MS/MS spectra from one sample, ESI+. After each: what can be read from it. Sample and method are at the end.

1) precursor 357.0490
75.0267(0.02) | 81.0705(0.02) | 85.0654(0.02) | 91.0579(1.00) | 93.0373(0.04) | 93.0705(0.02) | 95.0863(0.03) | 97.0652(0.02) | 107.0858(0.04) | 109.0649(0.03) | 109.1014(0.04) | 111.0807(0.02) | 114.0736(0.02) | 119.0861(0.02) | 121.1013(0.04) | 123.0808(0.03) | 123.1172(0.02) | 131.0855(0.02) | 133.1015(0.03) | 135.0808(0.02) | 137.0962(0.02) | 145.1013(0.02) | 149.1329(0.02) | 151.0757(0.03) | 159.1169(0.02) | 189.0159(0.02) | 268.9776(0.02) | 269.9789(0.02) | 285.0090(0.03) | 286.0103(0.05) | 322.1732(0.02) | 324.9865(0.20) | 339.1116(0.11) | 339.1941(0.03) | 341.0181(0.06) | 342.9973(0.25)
Ranked ion formulas (unconfirmed): C15H18ClN2O2S2+ 0.12. tR 476 s.

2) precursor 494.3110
76.0400(0.12) C2H6NO2+ | 81.0704(0.05) C6H9+ | 93.0703(0.04) C7H9+ | 95.0862(0.06) C7H11+ | 105.0703(0.05) C8H9+ | 107.0858(0.07) C8H11+ | 109.1015(0.07) C8H13+ | 119.0857(0.06) C9H11+ | 121.1015(0.05) C9H13+ | 131.0855(0.05) C10H11+ | 133.1015(0.06) C10H13+ | 145.1009(0.05) C11H13+ | 147.1168(0.04) C11H15+ | 157.1013(0.06) C12H13+ | 158.0811(0.12) C7H12NO3+ | 159.1170(0.09) C12H15+ | 171.1166(0.05) C13H15+ | 185.1322(0.04) C14H17+ | 197.1320(0.05) C15H17+ | 199.1483(0.08) C15H19+ | 209.1327(0.19) C16H17+ | 211.1482(0.07) C16H19+ | 213.1635(0.14) C16H21+ | 223.1485(0.05) C17H19+ | 225.1642(0.06) C17H21+ | 227.1433(0.15) C16H19O+ | 227.1793(0.09) C17H23+ | 237.1646(0.05) C18H21+ | 241.1950(0.06) C18H25+ | 295.2421(0.05) C22H31+ | 319.2420(0.35) C24H31+ | 337.2526(0.63) C24H33O+ | 412.2847(1.00) C26H38NO3+ (CH6O4 lost) | 418.9970(0.05) | 430.2954(0.18) C26H40NO4+ (CH2O2 + H2O lost) | 476.0455(0.05)
Ion C27H44NO7+, likely [M+H]+ of C27H43NO7; structure open. Class: Steroids and steroid derivatives. tR 473 s.
Structure candidates for C27H43NO7 [M+H]+, most likely first: CC(CCC(=O)NCC(=O)O)C1CCC2C3C(O)CC4CC(OC=O)CCC4(C)C3CC(O)C12C (in silico) 7%; CC(CCC(=O)NCC(=O)O)C1CCC2C3C(OC=O)CC4CC(O)CCC4(C)C3CC(O)C12C (in silico) 3%; not listed 90%

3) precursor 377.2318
95.0859(0.14) C7H11+ | 107.0858(0.18) C8H11+ | 133.1012(0.16) C10H13+ | 145.1013(0.13) C11H13+ | 155.0854(0.19) C12H11+ | 157.1011(0.14) C12H13+ | 169.1007(0.15) C13H13+ | 173.0961(0.13) C12H13O+ | 175.1118(0.25) C12H15O+ | 181.1012(0.26) C14H13+ | 183.1168(0.34) C14H15+ | 185.1325(0.20) C14H17+ | 195.1168(0.23) C15H15+ | 197.1325(1.00) C15H17+ | 199.1483(0.23) C15H19+ | 201.1270(0.17) C14H17O+ | 211.1479(0.19) C16H19+ | 213.1276(0.16) C15H17O+ | 215.1432(0.20) C15H19O+ | 221.1326(0.71) | 223.1481(0.32) | 225.1273(0.22) | 227.1431(0.35) C16H19O+ | 229.1589(0.26) C16H21O+ | 237.1638(0.15) | 238.2160(0.13) | 239.1432(0.78) | 239.1797(0.77) C18H23+ | 241.1586(0.23) C17H21O+ | 257.1546(0.15) C17H21O2+ | 257.1898(0.44) C18H25O+ | 263.1792(0.14) C20H23+ | 281.1900(0.63) C20H25O+ (C2H8O4 lost) | 299.1998(0.50) | 359.2215(0.15) C22H31O4+ (H2O lost) | 377.2307(0.50) C22H33O5+ (precursor)
Ion C22H33O5+, likely [M+H]+ of C22H32O5; structure open. tR 490 s.

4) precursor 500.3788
75.0445(0.01) | 79.0546(0.01) | 81.0705(0.03) | 83.0497(0.01) | 85.0653(0.03) | 87.0446(0.08) C4H7O2+ | 89.0602(0.07) C4H9O2+ (*COC(C)CO) | 97.0653(0.05) C6H9O+ | 99.0808(0.10) C6H11O+ | 101.0601(0.01) | 101.0965(0.05) C6H13O+ | 109.0647(0.01) | 109.1016(0.01) | 115.0757(0.24) C6H11O2+ | 117.0913(1.00) C6H13O2+ | 123.0802(0.01) | 135.1018(0.01) | 147.1017(0.02) | 147.1166(0.01) | 155.1068(0.01) | 157.1224(0.03) | 159.1373(0.01) | 173.1173(0.02) | 175.1329(0.46) C9H19O3+ | 233.1746(0.19) C12H25O4+ | 251.1854(0.03) | 291.2165(0.05) | 309.2265(0.02) | 447.3450(0.02) | 448.3466(0.01) | 483.3528(0.06) C24H51O9+ (NH3 lost)
Likely PPG (8), CC(O)COC(C)COC(C)COC(C)COC(C)COC(C)COC(C)COC(C)CO (C24H50O9, [M+NH4]+). Class: Organooxygen compounds. tR 473 s.
Structure candidates for C24H50O9 [M+NH4]+, most likely first: PPG (8), CC(O)COC(C)COC(C)COC(C)COC(C)COC(C)COC(C)COC(C)CO 76%; OCCCOCCCOCCCOCCCOCCCOCCCOCCCOCCCO 5%; CC(O)COC(C)COC(C)COC(C)COCC(C)OCC(C)OCC(C)OCC(C)O 4%; not listed 15%

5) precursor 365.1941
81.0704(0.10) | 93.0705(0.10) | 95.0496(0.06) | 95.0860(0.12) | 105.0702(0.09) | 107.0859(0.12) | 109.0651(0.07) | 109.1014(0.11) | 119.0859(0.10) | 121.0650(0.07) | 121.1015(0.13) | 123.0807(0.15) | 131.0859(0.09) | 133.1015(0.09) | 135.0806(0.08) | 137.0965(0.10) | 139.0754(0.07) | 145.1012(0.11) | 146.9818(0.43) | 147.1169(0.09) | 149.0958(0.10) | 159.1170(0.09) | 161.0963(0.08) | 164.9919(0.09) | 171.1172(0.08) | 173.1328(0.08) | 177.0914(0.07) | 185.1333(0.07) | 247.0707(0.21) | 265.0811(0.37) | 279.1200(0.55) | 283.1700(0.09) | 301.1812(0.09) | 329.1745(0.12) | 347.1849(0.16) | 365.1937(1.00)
Losses from the precursor: H2O to 347.1849, 2 H2O to 329.1745. Low-mass fragments fit 173.1328 C13H17+, 171.1172 C13H15+, 159.1170 C12H15+, 149.0958 C10H13O+, 147.1169 C11H15+, 145.1012 C11H13+, 137.0965 C9H13O+, 135.0806 C9H11O+, 133.1015 C10H13+, 131.0859 C10H11+, 123.0807 C8H11O+, 121.1015 C9H13+, 121.0650 C8H9O+, 119.0859 C9H11+, 109.1014 C8H13+, 109.0651 C7H9O+, 107.0859 C8H11+, 105.0702 C8H9+, 95.0860 C7H11+, 95.0496 C6H7O+, 93.0705 C7H9+, 81.0704 C6H9+. tR 490 s.

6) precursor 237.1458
81.0705(0.22) C6H9+ | 83.0861(0.10) C6H11+ | 85.0654(0.11) C5H9O+ | 93.0704(0.21) C7H9+ | 95.0860(0.34) C7H11+ | 97.0653(0.08) C6H9O+ | 105.0702(0.13) C8H9+ | 107.0859(0.23) C8H11+ | 109.0651(0.16) C7H9O+ | 109.1016(0.21) C8H13+ | 111.0807(0.12) C7H11O+ | 119.0493(0.11) | 119.0858(0.18) C9H11+ | 121.1014(0.23) C9H13+ | 123.0807(0.10) C8H11O+ | 131.0858(0.11) C10H11+ | 133.1011(0.14) C10H13+ | 135.0806(0.11) C9H11O+ | 135.1167(0.19) C10H15+ | 137.0962(0.11) C9H13O+ | 145.1011(0.14) C11H13+ (CH9NaO3 lost) | 149.0963(0.11) C10H13O+ (C2H9NaO2 lost) | 149.1324(0.08) C11H17+ (CH5NaO3 lost) | 159.1168(0.19) C12H15+ (H7NaO3 lost) | 161.1327(0.08) C12H17+ (H5NaO3 lost) | 163.0760(0.08) | 163.1115(0.09) C11H15O+ (CH7NaO2 lost) | 173.1326(0.21) | 177.0909(0.08) | 177.1275(0.17) C12H17O+ (H5NaO2 lost) | 179.1066(0.10) | 191.1432(0.34) | 192.1382(0.35) | 201.1272(0.10) | 219.1379(0.43) | 237.1476(1.00) C12H22NaO3+ (precursor)
Tentative composition C12H22NaO3+. This spectrum alone may not be enough to confirm it. tR 475 s.

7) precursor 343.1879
81.0704(0.03) | 83.0861(0.41) C6H11+ | 89.0602(0.11) C4H9O2+ | 91.0547(0.02) | 93.0704(0.02) | 95.0860(0.04) C7H11+ | 97.0653(0.02) | 98.9846(1.00) H4O4P+ | 99.0807(0.03) | 101.0965(0.32) C6H13O+ | 107.0859(0.03) | 109.0652(0.02) | 109.1015(0.11) C8H13+ | 111.0444(0.06) C6H7O2+ | 115.0755(0.03) | 119.0861(0.03) | 121.1015(0.02) | 123.0806(0.02) | 125.0000(0.32) C2H6O4P+ | 125.0963(0.08) C8H13O+ | 127.1117(0.03) | 137.0960(0.04) C9H13O+ | 143.0105(0.70) C2H8O5P+ | 145.1225(0.02) | 153.0910(0.11) C9H13O2+ | 155.1067(0.08) C9H15O2+ | 159.1168(0.02) | 169.0260(0.05) C4H10O5P+ | 171.1017(0.03) | 187.0364(0.07) C4H12O6P+ | 199.0731(0.21) C6H16O5P+ | 225.0891(0.02) | 243.0992(0.71) C8H20O6P+ | 299.1646(0.03) | 308.1917(0.03) | 343.1882(0.18) C14H32O7P+ (precursor)
Tentatively bis(2-butoxyethyl) 2-hydroxyethyl phosphate, CCCCOCCOP(=O)(OCCO)OCCOCCCC (C14H31O7P, [M+H]+). Class: Organic phosphoric acids and derivatives. tR 490 s.
Structure candidates for C14H31O7P [M+H]+, most likely first: bis(2-butoxyethyl) 2-hydroxyethyl phosphate, CCCCOCCOP(=O)(OCCO)OCCOCCCC 62%; CCCCOCCOCCOP(=O)(O)OCCOCCCC (in silico) 5%; not listed 33%

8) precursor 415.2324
81.0704(0.03) | 83.0497(0.22) C5H7O+ | 93.0703(0.02) | 95.0496(0.02) | 95.0861(0.02) | 97.0652(0.02) | 101.0601(0.58) C5H9O2+ | 104.0711(0.02) | 107.0857(0.03) | 109.0650(0.02) | 109.1014(0.03) | 111.0444(1.00) C6H7O2+ | 119.0859(0.02) | 121.1015(0.02) | 123.0808(0.02) | 123.1170(0.02) | 129.0547(0.98) C6H9O3+ | 133.1014(0.05) C10H13+ | 135.0804(0.04) | 135.1173(0.02) | 137.0963(0.02) | 147.0652(0.62) C6H11O4+ | 151.1116(0.04) C10H15O+ | 161.0961(0.02) | 175.0759(0.02) | 179.1066(0.11) C11H15O2+ | 183.1017(0.17) C10H15O3+ | 197.1171(0.06) C11H17O3+ | 201.1121(0.63) C10H17O4+ | 215.1072(0.02) | 215.1277(0.30) C11H19O4+ | 269.1741(0.05) C15H25O4+ | 287.1868(0.02) | 329.1563(0.03) | 397.2035(0.02) | 415.2337(0.75) C21H35O8+ (precursor)
Ion C21H35O8+, likely [M+H]+ of C21H34O8; structure open. tR 492 s.

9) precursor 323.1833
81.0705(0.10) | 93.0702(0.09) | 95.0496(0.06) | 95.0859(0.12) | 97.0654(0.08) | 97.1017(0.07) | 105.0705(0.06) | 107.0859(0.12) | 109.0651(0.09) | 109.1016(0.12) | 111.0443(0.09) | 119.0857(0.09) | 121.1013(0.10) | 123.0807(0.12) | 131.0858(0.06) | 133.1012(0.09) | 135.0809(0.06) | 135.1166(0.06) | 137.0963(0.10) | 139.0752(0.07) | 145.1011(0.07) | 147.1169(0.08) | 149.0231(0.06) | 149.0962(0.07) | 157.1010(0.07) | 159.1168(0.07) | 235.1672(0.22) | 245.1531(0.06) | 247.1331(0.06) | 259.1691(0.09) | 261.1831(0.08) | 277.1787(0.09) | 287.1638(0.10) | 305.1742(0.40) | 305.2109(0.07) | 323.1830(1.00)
Losses from the precursor: H2O to 305.1742, 2 H2O to 287.1638, CH2O2 to 277.1787. Low-mass fragments fit 159.1168 C12H15+, 157.1010 C12H13+, 149.0231 C8H5O3+, 147.1169 C11H15+, 145.1011 C11H13+, 137.0963 C9H13O+, 135.1166 C10H15+, 133.1012 C10H13+, 131.0858 C10H11+, 123.0807 C8H11O+, 121.1013 C9H13+, 119.0857 C9H11+, 111.0443 C6H7O2+, 109.1016 C8H13+, 109.0651 C7H9O+, 107.0859 C8H11+, 105.0705 C8H9+, 97.1017 C7H13+, 97.0654 C6H9O+, 95.0859 C7H11+, 95.0496 C6H7O+, 93.0702 C7H9+. tR 482 s.

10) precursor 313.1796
79.0548(0.17) C6H7+ | 81.0705(0.35) C6H9+ | 85.1017(0.20) C6H13+ | 91.0547(0.14) C7H7+ | 93.0704(0.32) C7H9+ | 95.0860(0.44) C7H11+ | 97.0653(0.17) C6H9O+ | 99.0809(0.21) C6H11O+ | 105.0703(0.17) C8H9+ | 107.0859(0.31) C8H11+ | 109.0652(0.26) C7H9O+ | 109.1016(0.29) C8H13+ | 111.0808(0.28) C7H11O+ | 113.0964(0.22) C7H13O+ | 119.0858(0.18) C9H11+ | 121.1014(0.48) C9H13+ | 123.0807(0.15) C8H11O+ | 123.1172(0.15) C9H15+ | 125.0963(0.18) C8H13O+ | 133.1014(0.17) C10H13+ | 135.1169(0.19) C10H15+ | 139.1118(0.26) C9H15O+ | 141.1274(0.21) C9H17O+ | 145.1014(0.15) C11H13+ | 147.1169(0.22) C11H15+ | 149.0960(0.15) C10H13O+ | 151.1118(0.18) C10H15O+ | 159.0805(0.51) C11H11O+ | 163.1118(0.13) C11H15O+ | 165.1272(0.16) C11H17O+ | 167.1064(0.17) C10H15O2+ | 169.0864(0.14) C9H13O3+ | 185.0961(0.21) C13H13O+ | 277.2167(0.62) | 295.2267(0.88) | 313.1802(1.00) C20H25O3+ (precursor)
Tentative composition C20H25O3+. tR 485 s.

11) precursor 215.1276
77.0062(0.04) | 79.0549(0.07) C6H7+ | 81.0705(0.25) C6H9+ | 83.0497(0.19) C5H7O+ | 83.0861(0.08) C6H11+ | 85.0653(0.05) C5H9O+ | 91.0548(0.06) C7H7+ | 93.0703(0.24) C7H9+ | 95.0494(0.03) | 95.0860(0.35) C7H11+ | 97.0651(0.04) C6H9O+ | 97.1015(0.03) | 101.0601(0.52) C5H9O2+ | 105.0703(0.38) C8H9+ | 107.0859(0.08) C8H11+ | 109.1015(0.21) C8H13+ | 111.0444(0.56) C6H7O2+ | 119.0857(0.24) C9H11+ (C2H8O4 lost) | 121.1014(0.51) C9H13+ (C2H6O4 lost) | 123.0808(0.03) | 123.1171(0.06) C9H15+ (C2H4O4 lost) | 129.0547(0.49) C6H9O3+ (C5H10O lost) | 133.1012(0.19) C10H13+ (CH6O4 lost) | 135.1170(0.10) C10H15+ (CH4O4 lost) | 137.1325(0.04) | 147.0652(0.21) C6H11O4+ (C5H8 lost) | 151.1481(0.16) | 157.1012(0.03) | 161.1325(1.00) | 165.1639(0.07) | 169.1009(0.03) | 179.1067(0.03) | 179.1429(0.10) | 197.1168(0.03) | 197.1326(0.03) | 215.1275(0.60) C11H19O4+ (precursor)
Ion C11H19O4+, likely [M+H]+ of C11H18O4; structure open. tR 482 s.

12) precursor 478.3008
81.0706(0.14) C6H9+ | 83.0496(0.13) C5H7O+ | 93.0705(0.13) C7H9+ | 95.0496(0.13) C6H7O+ | 95.0861(0.15) C7H11+ | 99.0449(0.10) C5H7O2+ | 101.0600(0.13) C5H9O2+ | 105.0706(0.12) C8H9+ | 107.0858(0.15) C8H11+ | 109.1016(0.15) C8H13+ | 111.0443(0.24) C6H7O2+ | 119.0859(0.13) C9H11+ | 121.1018(0.10) C9H13+ | 123.0808(0.09) C8H11O+ | 129.0548(0.30) C6H9O3+ | 133.1017(0.16) C10H13+ | 135.1173(0.09) C10H15+ | 137.0961(0.13) C9H13O+ | 143.0858(0.09) C11H11+ | 145.1013(0.10) C11H13+ | 147.0652(0.20) C6H11O4+ | 149.0964(0.11) C10H13O+ | 155.1075(0.09) C9H15O2+ | 161.0961(0.10) C11H13O+ | 171.1166(0.11) C13H15+ | 173.1325(0.10) C13H17+ | 189.1283(0.18) C13H17O+ | 201.1121(0.43) C10H17O4+ | 215.1275(0.28) C11H19O4+ | 397.1980(0.09) | 398.2290(0.16) | 415.2330(1.00) C21H35O8+ (C2H9NO lost) | 420.9926(0.15) | 442.2592(0.09) | 443.2449(0.15) | 478.2945(0.16)
Ion C23H44NO9+, likely [M+NH4]+ of C23H40O9; structure open. This scan alone may not settle the call. tR 494 s.

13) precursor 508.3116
83.0497(0.05) C5H7O+ | 101.0601(0.25) C5H9O2+ | 111.0443(0.44) C6H7O2+ | 129.0547(0.62) C6H9O3+ | 147.0652(0.50) C6H11O4+ | 183.1016(0.17) C10H15O3+ | 201.1121(1.00) C10H17O4+ (*C(=O)CCCCC(=O)OCCCCO) | 219.1221(0.01) | 250.0744(0.06) | 255.1588(0.03) | 273.1703(0.02) | 285.0089(0.01) | 311.1487(0.03) | 324.0937(0.02) | 329.1593(0.15) | 342.1040(0.01) | 347.1700(0.03) | 401.2169(0.10)
Likely O=C(CCCCC(=O)OCCCCOC(=O)CCCCC(=O)OCCCCO)OCCCCO (C24H42O10, [M+NH4]+). tR 487 s.
Structure candidates for C24H42O10 [M+NH4]+, most likely first: O=C(CCCCC(=O)OCCCCOC(=O)CCCCC(=O)OCCCCO)OCCCCO 78%; not listed 22%

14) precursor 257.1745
81.0705(0.21) C6H9+ | 83.0861(0.11) C6H11+ | 85.0654(0.08) C5H9O+ | 93.0705(0.10) C7H9+ | 95.0860(0.25) C7H11+ | 97.0652(0.09) C6H9O+ | 97.1016(0.10) C7H13+ | 99.0811(0.08) C6H11O+ | 105.0701(0.12) C8H9+ | 107.0858(0.18) C8H11+ | 109.0651(0.10) C7H9O+ | 109.1014(0.14) C8H13+ | 111.0807(0.11) C7H11O+ | 119.0857(0.33) C9H11+ | 121.1014(0.13) C9H13+ | 123.0806(0.15) C8H11O+ | 123.1171(0.07) C9H15+ | 133.1013(0.19) C10H13+ | 135.1170(0.14) C10H15+ | 137.0962(0.13) C9H13O+ | 147.1168(0.16) C11H15+ | 151.1482(0.12) C11H19+ | 157.1011(0.09) C12H13+ | 159.1167(0.07) C12H15+ (C2H10O4 lost) | 161.1327(0.15) C12H17+ (C2H8O4 lost) | 175.1482(0.77) C13H19+ (CH6O4 lost) | 185.1325(0.26) C14H17+ (H8O4 lost) | 193.1226(0.08) C12H17O2+ (C2H8O2 lost) | 193.1587(0.58) C13H21O+ (CH2O2 + H2O lost) | 197.1325(0.15) | 203.1431(0.30) C14H19O+ (3 H2O lost) | 211.1478(0.07) | 211.1690(0.07) C13H23O2+ (CH2O2 lost) | 221.1536(1.00) C14H21O2+ (2 H2O lost) | 239.1626(0.17) | 257.1745(0.51) C14H25O4+ (precursor)
Ion C14H25O4+, likely [M+H]+ of C14H24O4; structure open. Class: Fatty Acyls. tR 487 s.

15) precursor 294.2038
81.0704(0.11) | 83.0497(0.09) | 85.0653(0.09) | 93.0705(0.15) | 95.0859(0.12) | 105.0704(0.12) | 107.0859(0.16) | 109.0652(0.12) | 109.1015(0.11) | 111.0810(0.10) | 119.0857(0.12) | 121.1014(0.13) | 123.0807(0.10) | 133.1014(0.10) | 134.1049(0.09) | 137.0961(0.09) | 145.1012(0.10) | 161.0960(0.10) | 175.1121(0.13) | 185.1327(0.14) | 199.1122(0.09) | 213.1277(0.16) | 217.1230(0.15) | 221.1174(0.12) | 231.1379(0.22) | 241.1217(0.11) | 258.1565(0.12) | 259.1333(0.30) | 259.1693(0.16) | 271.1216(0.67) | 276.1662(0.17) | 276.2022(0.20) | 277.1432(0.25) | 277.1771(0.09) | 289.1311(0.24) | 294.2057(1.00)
The ion is C15H29NNaO3+. Another ion of the same compound would help confirm this. tR 481 s.

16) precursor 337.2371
81.0704(0.27) C6H9+ | 93.0704(0.26) C7H9+ | 95.0860(0.34) C7H11+ | 105.0701(0.23) C8H9+ | 107.0858(0.36) C8H11+ | 109.0650(0.23) C7H9O+ | 109.1014(0.29) C8H13+ | 119.0857(0.29) C9H11+ | 121.1014(0.35) C9H13+ | 123.0806(0.26) C8H11O+ | 123.1170(0.15) C9H15+ | 131.0857(0.16) C10H11+ | 133.1014(0.29) C10H13+ | 135.0805(0.17) C9H11O+ | 135.1167(0.19) C10H15+ | 145.1012(0.26) C11H13+ | 147.1170(0.34) C11H15+ | 149.0960(0.18) C10H13O+ | 151.0755(0.18) C9H11O2+ | 157.1012(0.17) C12H13+ | 159.1167(0.23) C12H15+ | 161.0960(0.15) C11H13O+ | 161.1327(0.15) C12H17+ | 163.1117(0.26) C11H15O+ | 165.1275(0.16) C11H17O+ | 171.1169(0.18) C13H15+ | 173.1327(0.17) C13H17+ | 175.1122(0.15) C12H15O+ | 212.1182(1.00) | 261.1847(0.38) C17H25O2+ (C3H8O2 lost) | 273.1843(0.17) C18H25O2+ (C2H8O2 lost) | 275.1984(0.24) | 301.1795(0.18) | 301.2159(0.35) C20H29O2+ (2 H2O lost) | 319.1894(0.27) | 319.2260(0.20)
Ion C20H33O4+, likely [M+H]+ of C20H32O4; structure open. tR 480 s.

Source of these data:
Source given for the study: environmental samples
Acquired on: Q Exactive
Study design: Dissolved organic matter was collected from seawater at reef and nearshore sites around Aruba to profile its chemistry by untargeted mass spectrometry. Reef and nearshore site types are compared, with extraction and analysis blanks included.
Run details: method: C18 reverse phase, Q Exactive; extract: solid phase extraction (PPL), methanol elution; material: seawater dissolved organic matter; depth (m): 12.1; setting: nearshore
Data set: DOM samples from Aruba 2019
